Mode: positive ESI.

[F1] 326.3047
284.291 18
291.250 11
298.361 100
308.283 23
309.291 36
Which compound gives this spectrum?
Ion formula probably C20H40NO2+. Some main peaks are unassigned, so the spectrum may be mixed. Eluted at 20.4 min.

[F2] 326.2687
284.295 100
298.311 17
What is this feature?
Ion formula probably C19H36NO3+. This scan alone may not settle the call. Some main peaks are unassigned, so the spectrum may be mixed. Eluted at 18.3 min.

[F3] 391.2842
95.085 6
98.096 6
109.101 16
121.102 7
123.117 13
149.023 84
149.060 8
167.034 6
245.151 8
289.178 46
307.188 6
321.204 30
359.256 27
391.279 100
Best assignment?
Formula candidates: C24H39O4+ (score 0.77, explains 89%). Under C24H39O4+: fragment formulas: 359.256 C23H35O3+, 321.204 C19H29O4+, 307.188 C18H27O4+, 289.178 C18H25O3+, 167.034 C8H7O4+, 149.060 C9H9O2+, 149.023 C8H5O3+, 123.117 C9H15+, 121.102 C9H13+, 109.101 C8H13+, 95.085 C7H11+. Eluted at 19.7 min.

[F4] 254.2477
95.086 11 C7H11+ (C9H21NO lost)
97.101 14 C7H13+ (C9H19NO lost)
100.076 7 C5H10NO+ (C11H22 lost)
100.112 12 C6H14N+ (C10H18O lost)
109.101 8 C8H13+ (C8H19NO lost)
114.091 10 C6H12NO+ (C10H20 lost)
121.101 8 C9H13+ (C7H19NO lost)
128.107 7 C7H14NO+ (C9H18 lost)
135.117 12 C10H15+ (C6H17NO lost)
149.132 9
195.185 9
219.211 21 C16H27+ (H2O + NH3 lost)
237.221 14 C16H29O+ (NH3 lost)
254.248 100 C16H32NO+ precursor
What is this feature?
Tentatively the lipid FA 16:1 amide (C16H31NO, [M+H]+). Eluted at 20.3 min.

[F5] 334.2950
95.086 29 C7H11+
97.065 17 C6H9O+
97.101 19 C7H13+
99.044 19 C5H7O2+
109.101 35 C8H13+
113.060 100 C6H9O2+
121.102 17 C9H13+
123.117 25 C9H15+
131.070 94 C6H11O3+
135.117 15 C10H15+ (C8H25NO4 lost)
149.133 15 C11H17+ (C7H23NO4 lost)
316.195 17
316.264 16
317.284 17
Which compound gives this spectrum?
Ion formula probably C18H40NO4+. This scan alone may not settle the call. Eluted at 18.3 min.

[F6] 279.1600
95.086 5 C7H11+ (C9H12O4 lost)
109.101 7 C8H13+ (C8H10O4 lost)
123.117 5 C9H15+ (C7H8O4 lost)
149.023 100 C8H5O3+ (C8H18O lost)
261.222 11
Best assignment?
Likely formula C16H22O4 ([M+H]+, ion C16H23O4+). Eluted at 18.9 min.
Ranked candidates for C16H22O4 [M+H]+: Dibutyl phthalate, CCCCOC(=O)c1ccccc1C(=O)OCCCC 30%; Diisobutyl phthalate, CC(C)COC(=O)c1ccccc1C(=O)OCC(C)C 7%; MEHP, CCCCC(CC)COC(=O)c1ccccc1C(=O)O 5%; not listed 58%

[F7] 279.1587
95.086 9 C7H11+ (C9H12O4 lost)
109.101 13 C8H13+ (C8H10O4 lost)
121.101 5 C9H13+ (C7H10O4 lost)
123.117 10 C9H15+ (C7H8O4 lost)
135.080 4 C9H11O+ (C7H12O3 lost)
135.116 6 C10H15+ (C6H8O4 lost)
137.095 6 C9H13O+ (C7H10O3 lost)
137.132 6 C10H17+ (C6H6O4 lost)
149.023 100 C8H5O3+ (C8H18O lost)
149.132 5 C11H17+ (C5H6O4 lost)
163.148 6 C12H19+ (C4H4O4 lost)
261.221 8
Identity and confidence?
Likely formula C16H22O4 ([M+H]+, ion C16H23O4+). Eluted at 21.1 min.
Ranked candidates for C16H22O4 [M+H]+: Dibutyl phthalate, CCCCOC(=O)c1ccccc1C(=O)OCCCC 20%; Diisobutyl phthalate, CC(C)COC(=O)c1ccccc1C(=O)OCC(C)C 11%; MEHP, CCCCC(CC)COC(=O)c1ccccc1C(=O)O 6%; Octyl hydrogen phthalate, CCCCCCCCOC(=O)c1ccccc1C(=O)O 4%; not listed 59%

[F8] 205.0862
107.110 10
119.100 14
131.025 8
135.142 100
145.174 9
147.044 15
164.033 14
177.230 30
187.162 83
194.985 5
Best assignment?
The ion is C12H13O3+. This scan alone may not settle the call. Some main peaks are unassigned, so the spectrum may be mixed. Eluted at 19.4 min.

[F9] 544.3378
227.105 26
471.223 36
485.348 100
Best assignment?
The ion is C26H52NNaO7P+. This scan alone may not settle the call. Eluted at 19.4 min.

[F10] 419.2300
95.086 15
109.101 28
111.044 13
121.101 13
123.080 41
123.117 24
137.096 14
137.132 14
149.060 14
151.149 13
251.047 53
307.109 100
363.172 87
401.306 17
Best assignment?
Ion formula probably C21H31N4O5+. The call may need more than this one scan. Eluted at 18.8 min.

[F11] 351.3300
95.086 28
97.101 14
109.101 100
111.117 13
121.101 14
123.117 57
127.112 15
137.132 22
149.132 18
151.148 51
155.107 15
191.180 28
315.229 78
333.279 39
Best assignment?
Small ions: 111.117 C8H15+, 97.101 C7H13+. Eluted at 17.9 min.

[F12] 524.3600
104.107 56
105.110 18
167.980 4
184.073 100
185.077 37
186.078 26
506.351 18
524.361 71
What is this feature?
Precursor loses H2O to 506.351. Small ions: 104.107 C5H14NO+. Eluted at 20.2 min.

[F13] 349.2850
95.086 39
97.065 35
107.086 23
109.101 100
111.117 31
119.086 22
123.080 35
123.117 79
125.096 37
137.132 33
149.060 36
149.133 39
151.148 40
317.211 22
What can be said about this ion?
Small ions: 149.133 C11H17+, 111.117 C8H15+. Formula candidates: C21H37N2O2+ (score 0.34, explains 96%). Eluted at 18.2 min.

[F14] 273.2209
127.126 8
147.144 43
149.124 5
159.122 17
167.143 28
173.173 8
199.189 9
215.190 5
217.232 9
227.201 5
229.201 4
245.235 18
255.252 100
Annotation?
The ion is C19H29O+. This scan alone may not settle the call. Some main peaks are unassigned, so the spectrum may be mixed. Eluted at 18.1 min.

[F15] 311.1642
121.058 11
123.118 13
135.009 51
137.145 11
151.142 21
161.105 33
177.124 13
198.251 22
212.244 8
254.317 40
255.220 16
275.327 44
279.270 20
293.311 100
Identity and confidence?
The ion is C20H23O3+. This scan alone may not settle the call. Some main peaks are unassigned, so the spectrum may be mixed. Eluted at 20.9 min.

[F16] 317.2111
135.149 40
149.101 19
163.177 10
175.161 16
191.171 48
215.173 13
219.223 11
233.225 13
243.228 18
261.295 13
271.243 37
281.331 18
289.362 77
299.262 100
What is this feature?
The ion is C20H29O3+. This scan alone may not settle the call. Some main peaks are unassigned, so the spectrum may be mixed. Eluted at 19.9 min.

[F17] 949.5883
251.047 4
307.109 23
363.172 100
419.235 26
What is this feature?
Ion formula probably C56H87O8P2+. Eluted at 19.5 min.
Ranked candidates for C28H43O4P [2M+H]+: bis(2,4-ditert-butylphenyl) hydrogen phosphate, CC(C)(C)c1ccc(OP(=O)(O)Oc2ccc(C(C)(C)C)cc2C(C)(C)C)c(C(C)(C)C)c1 30%; not listed 70%

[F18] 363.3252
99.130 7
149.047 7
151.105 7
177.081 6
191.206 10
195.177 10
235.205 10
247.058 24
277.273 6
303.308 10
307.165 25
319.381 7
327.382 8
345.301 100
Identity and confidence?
Ion formula probably C24H43O2+. This scan alone may not settle the call. Some main peaks are unassigned, so the spectrum may be mixed. Eluted at 20.5 min.

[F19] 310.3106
95.086 27 C7H11+
97.101 25 C7H13+
109.101 54 C8H13+
111.117 34 C8H15+ (C12H25NO lost)
123.117 46 C9H15+ (C11H25NO lost)
127.112 19 C8H15O+ (C12H25N lost)
135.044 91
137.132 29 C10H17+ (C10H23NO lost)
149.132 23 C11H17+ (C9H23NO lost)
151.148 56 C11H19+ (C9H21NO lost)
161.096 100
165.164 21 C12H21+ (C8H19NO lost)
191.179 22
310.310 41 C20H40NO+ precursor
What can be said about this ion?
Ion formula probably C20H40NO+. Eluted at 19.7 min.

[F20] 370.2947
109.102 6 C8H13+
121.065 61 C8H9O+
133.086 23
139.075 9 C8H11O2+
149.044 6
163.113 9 C11H15O+
165.091 70 C10H13O2+
227.128 100 C12H19O4+ (C9H21N lost)
327.075 6
328.081 34
335.296 9
352.321 11
354.913 5
355.264 6
Which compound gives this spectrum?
Likely formula C21H36O4 ([M+NH4]+, ion C21H40NO4+). Eluted at 17.8 min.

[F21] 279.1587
95.086 14 C7H11+ (C9H12O4 lost)
107.086 8 C8H11+ (C8H12O4 lost)
109.101 15 C8H13+ (C8H10O4 lost)
121.101 7 C9H13+ (C7H10O4 lost)
123.117 11 C9H15+ (C7H8O4 lost)
124.112 12
125.115 9
137.097 6 C9H13O+ (C7H10O3 lost)
137.133 5 C10H17+ (C6H6O4 lost)
149.023 100 C8H5O3+ (C8H18O lost)
153.111 6
223.171 5 C14H23O2+ (C2O2 lost)
251.257 6
261.223 8
What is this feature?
Likely formula C16H22O4 ([M+H]+, ion C16H23O4+). Eluted at 17.8 min.
Ranked candidates for C16H22O4 [M+H]+: Diisobutyl phthalate, CC(C)COC(=O)c1ccccc1C(=O)OCC(C)C 28%; Dibutyl phthalate, CCCCOC(=O)c1ccccc1C(=O)OCCCC 13%; Octyl hydrogen phthalate, CCCCCCCCOC(=O)c1ccccc1C(=O)O 7%; MEHP, CCCCC(CC)COC(=O)c1ccccc1C(=O)O 6%; not listed 46%

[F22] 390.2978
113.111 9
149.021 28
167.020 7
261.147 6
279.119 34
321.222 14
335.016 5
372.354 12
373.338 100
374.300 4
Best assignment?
The ion is C24H40NO3+. This scan alone may not settle the call. Some main peaks are unassigned, so the spectrum may be mixed. Eluted at 18.7 min.

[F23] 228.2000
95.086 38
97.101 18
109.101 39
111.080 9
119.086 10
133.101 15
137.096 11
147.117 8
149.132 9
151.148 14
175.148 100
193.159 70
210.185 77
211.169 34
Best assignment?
Unassigned. Eluted at 21.2 min.

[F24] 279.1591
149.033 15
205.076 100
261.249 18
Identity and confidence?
The ion is C16H23O4+. This scan alone may not settle the call. Some main peaks are unassigned, so the spectrum may be mixed. Eluted at 20.0 min.

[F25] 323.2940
95.086 46 C7H11+
97.101 17 C7H13+
107.086 15 C8H11+
109.101 77 C8H13+
111.117 14 C8H15+
121.101 21 C9H13+
123.117 100 C9H15+
135.117 16 C10H15+ (C11H24O2 lost)
137.132 26 C10H17+ (C11H22O2 lost)
151.148 22 C11H19+ (C10H20O2 lost)
165.164 15 C12H21+ (C9H18O2 lost)
265.253 22 C18H33O+ (C3H6O lost)
281.284 23 C19H37O+ (C2H2O lost)
305.298 18
Which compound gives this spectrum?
Ion formula probably C21H39O2+. This scan alone may not settle the call. Eluted at 21.1 min.

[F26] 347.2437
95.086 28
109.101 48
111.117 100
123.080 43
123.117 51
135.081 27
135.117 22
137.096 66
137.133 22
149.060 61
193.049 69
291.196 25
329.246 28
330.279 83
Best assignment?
Small ions: 135.117 C10H15+, 111.117 C8H15+. Eluted at 19.3 min.

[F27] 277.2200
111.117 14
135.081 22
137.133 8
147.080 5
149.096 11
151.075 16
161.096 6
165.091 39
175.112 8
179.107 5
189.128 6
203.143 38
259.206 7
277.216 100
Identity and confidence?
Not annotated. Eluted at 21.4 min.

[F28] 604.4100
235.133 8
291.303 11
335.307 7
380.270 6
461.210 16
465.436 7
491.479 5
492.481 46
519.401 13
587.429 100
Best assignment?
Ion formula probably C31H58NO10+. This scan alone may not settle the call. Some main peaks are unassigned, so the spectrum may be mixed. Eluted at 18.5 min.

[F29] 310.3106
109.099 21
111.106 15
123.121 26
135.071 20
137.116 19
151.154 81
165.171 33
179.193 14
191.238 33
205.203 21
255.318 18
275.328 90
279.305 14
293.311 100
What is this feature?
Ion formula probably C20H40NO+. Some main peaks are unassigned, so the spectrum may be mixed. Eluted at 19.7 min.

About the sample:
Sample origin: Homo sapiens
Mass spectrometer: LTQ Orbitrap Velos
Treatment: icMERS-CoV infection
Material: primary lung fibroblasts
Method: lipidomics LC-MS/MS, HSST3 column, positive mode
Time: 12 h
Dataset: Primary human fibroblasts Lipidome response to an icMERS coronavirus (GNPS)
